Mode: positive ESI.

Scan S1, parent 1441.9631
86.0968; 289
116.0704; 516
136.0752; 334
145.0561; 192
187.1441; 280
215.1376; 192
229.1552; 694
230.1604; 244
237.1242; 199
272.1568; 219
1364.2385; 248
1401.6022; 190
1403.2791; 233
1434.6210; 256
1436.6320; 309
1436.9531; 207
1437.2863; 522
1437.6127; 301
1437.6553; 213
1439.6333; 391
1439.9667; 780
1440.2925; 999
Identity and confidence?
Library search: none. No confident formula. Low-mass fragments fit 116.0704 C5H10NO2+, 86.0968 C5H12N+. Possible markers: 86.0968 (leucine or isoleucine immonium). RT 6.7 min.

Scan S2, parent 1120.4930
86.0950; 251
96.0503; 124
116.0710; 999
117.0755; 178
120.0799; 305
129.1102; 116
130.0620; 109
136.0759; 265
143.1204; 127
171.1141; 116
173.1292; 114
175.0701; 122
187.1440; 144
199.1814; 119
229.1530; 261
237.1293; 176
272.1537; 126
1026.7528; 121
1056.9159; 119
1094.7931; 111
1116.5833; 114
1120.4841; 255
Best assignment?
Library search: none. No confident formula. Low-mass fragments fit 116.0710 C5H10NO2+. RT 7.0 min.

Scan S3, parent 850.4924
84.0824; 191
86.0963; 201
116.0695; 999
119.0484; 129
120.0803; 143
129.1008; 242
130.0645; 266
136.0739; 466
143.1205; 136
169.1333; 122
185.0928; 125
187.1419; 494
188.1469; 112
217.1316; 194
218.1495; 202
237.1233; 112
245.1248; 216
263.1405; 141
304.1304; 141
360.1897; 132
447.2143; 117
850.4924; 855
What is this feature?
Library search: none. No confident formula. Low-mass fragments fit 120.0803 C8H10N+, 116.0695 C5H10NO2+, 86.0963 C5H12N+. Possible markers: 86.0963 (leucine or isoleucine immonium). RT 6.1 min.

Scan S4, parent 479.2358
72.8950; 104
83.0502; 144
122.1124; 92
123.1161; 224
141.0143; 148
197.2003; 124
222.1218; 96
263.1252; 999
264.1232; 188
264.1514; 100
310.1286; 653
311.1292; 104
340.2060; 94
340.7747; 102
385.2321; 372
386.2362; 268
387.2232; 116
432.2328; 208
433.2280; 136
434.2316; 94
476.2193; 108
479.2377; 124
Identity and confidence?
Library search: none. No confident formula. Mass differences fit CH2O2 to 433.2280. Low-mass fragments fit 83.0502 C5H7O+. RT 9.9 min.

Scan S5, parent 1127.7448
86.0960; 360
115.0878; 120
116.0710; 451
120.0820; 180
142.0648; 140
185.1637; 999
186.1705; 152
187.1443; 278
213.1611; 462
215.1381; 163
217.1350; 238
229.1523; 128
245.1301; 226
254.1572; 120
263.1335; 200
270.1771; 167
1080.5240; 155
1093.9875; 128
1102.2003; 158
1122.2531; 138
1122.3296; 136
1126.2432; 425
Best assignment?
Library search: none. No confident formula. Low-mass fragments fit 142.0648 C10H8N+, 116.0710 C5H10NO2+, 86.0960 C5H12N+. Possible markers: 86.0960 (leucine or isoleucine immonium). RT 6.7 min.

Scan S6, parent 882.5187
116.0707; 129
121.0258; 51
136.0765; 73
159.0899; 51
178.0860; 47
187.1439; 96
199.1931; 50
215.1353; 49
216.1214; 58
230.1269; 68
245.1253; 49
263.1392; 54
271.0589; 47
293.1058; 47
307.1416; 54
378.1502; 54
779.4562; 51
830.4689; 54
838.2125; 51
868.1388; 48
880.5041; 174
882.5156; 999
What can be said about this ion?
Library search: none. No confident formula. Low-mass fragments fit 136.0765 C8H10NO+, 116.0707 C5H10NO2+. Possible markers: 136.0765 (tyrosine immonium). RT 6.1 min.

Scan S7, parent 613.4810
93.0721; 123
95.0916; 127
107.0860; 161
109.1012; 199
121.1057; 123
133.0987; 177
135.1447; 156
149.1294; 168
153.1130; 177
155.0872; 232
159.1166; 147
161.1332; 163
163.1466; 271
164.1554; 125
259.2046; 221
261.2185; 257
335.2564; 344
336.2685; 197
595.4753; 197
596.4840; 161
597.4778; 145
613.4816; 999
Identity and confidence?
Best ion formula, uncertain: C39H65O5+. RT 12.8 min.

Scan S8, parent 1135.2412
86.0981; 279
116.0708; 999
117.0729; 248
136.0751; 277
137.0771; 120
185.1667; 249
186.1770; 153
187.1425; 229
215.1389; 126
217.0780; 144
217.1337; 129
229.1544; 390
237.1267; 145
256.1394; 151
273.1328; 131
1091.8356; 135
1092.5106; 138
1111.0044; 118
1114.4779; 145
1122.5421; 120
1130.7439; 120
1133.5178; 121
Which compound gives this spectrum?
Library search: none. No confident formula. Low-mass fragments fit 116.0708 C5H10NO2+. RT 6.6 min.

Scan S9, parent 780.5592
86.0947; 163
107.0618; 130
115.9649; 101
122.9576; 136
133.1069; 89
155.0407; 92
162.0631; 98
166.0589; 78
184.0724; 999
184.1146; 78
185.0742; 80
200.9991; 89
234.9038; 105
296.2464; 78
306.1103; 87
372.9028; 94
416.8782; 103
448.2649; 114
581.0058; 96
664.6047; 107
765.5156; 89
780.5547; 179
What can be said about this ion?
Tentatively the lipid PC 36:5 (C44H78NO8P, [M+H]+). This scan alone may not settle the call. Estimated probability 0.64. RT 11.5 min.
Fragment ions: 115.9649 = C3HO3P+• | 184.0724 = C5H15NO4P+ | 780.5547 = precursor

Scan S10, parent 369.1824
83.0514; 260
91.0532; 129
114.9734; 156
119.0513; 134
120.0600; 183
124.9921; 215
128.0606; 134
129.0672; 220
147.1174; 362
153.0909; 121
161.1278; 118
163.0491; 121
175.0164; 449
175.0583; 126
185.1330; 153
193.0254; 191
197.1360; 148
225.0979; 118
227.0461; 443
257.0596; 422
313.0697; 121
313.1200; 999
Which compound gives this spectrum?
Best ion formula, uncertain: C21H25N2O4+. Estimated probability 0.82. RT 8.6 min.
Fragment ions: 91.0532 = C7H7+ | 147.1174 = C11H15+ | 153.0909 = C9H13O2+ | 161.1278 = C7H17N2O2+ | 163.0491 = C8H7N2O2+ | 185.1330 = C14H17+ | 193.0254 = C8H5N2O4+ | 225.0979 = C11H15NO4+• | 227.0461 = C12H7N2O3+ | 313.1200 = C17H17N2O4+

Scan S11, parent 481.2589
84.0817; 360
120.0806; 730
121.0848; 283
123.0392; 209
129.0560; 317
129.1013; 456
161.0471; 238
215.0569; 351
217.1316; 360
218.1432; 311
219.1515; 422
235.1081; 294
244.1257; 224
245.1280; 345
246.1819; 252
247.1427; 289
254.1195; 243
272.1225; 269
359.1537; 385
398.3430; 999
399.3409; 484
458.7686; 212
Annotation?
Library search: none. No confident formula. Low-mass fragments fit 120.0806 C8H10N+, 84.0817 C5H10N+. Possible markers: 120.0806 (phenylalanine immonium), 84.0817 (lysine or pipecolate immonium). RT 6.1 min.

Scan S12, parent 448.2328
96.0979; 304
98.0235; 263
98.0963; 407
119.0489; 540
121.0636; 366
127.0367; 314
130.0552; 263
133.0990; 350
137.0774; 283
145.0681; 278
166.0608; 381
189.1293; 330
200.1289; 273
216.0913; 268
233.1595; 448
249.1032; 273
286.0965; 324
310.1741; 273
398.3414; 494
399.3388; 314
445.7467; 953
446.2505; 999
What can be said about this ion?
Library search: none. No confident formula. Low-mass fragments fit 98.0963 C6H12N+, 98.0235 C4H4NO2+. RT 5.9 min.

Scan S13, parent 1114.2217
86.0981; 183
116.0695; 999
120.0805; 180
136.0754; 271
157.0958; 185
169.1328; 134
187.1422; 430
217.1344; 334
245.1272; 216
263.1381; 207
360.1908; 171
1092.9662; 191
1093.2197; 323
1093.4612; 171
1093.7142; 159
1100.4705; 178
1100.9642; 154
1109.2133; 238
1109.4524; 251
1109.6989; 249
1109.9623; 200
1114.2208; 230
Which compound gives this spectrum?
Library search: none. No confident formula. Low-mass fragments fit 120.0805 C8H10N+, 116.0695 C5H10NO2+. Possible markers: 120.0805 (phenylalanine immonium). RT 6.3 min.

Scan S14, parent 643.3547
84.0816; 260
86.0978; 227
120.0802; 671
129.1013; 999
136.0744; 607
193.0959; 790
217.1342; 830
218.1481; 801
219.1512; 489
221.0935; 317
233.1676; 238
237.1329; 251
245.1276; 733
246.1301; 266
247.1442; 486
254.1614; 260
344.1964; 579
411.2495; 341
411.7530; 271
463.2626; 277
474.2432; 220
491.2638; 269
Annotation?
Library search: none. No confident formula. Low-mass fragments fit 84.0816 C5H10N+. Possible markers: 84.0816 (lysine or pipecolate immonium). RT 6.1 min.

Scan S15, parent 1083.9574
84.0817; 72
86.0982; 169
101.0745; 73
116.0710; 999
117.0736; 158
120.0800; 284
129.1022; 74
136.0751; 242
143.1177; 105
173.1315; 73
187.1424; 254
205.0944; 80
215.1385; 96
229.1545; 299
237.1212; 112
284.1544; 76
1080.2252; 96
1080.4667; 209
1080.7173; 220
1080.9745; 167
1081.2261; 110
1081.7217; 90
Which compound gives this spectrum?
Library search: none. No confident formula. Low-mass fragments fit 116.0710 C5H10NO2+, 84.0817 C5H10N+. RT 6.8 min.

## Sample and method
Organism or sample type: Solanum tuberosum
Mass spectrometer: maXis Impact
Method: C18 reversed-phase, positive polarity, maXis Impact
Strain: Atlantic
Treatment: Fries
Flesh color: White
Material: potato tuber
Title: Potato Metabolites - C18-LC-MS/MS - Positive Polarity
Keywords: Potato metabolites
Repository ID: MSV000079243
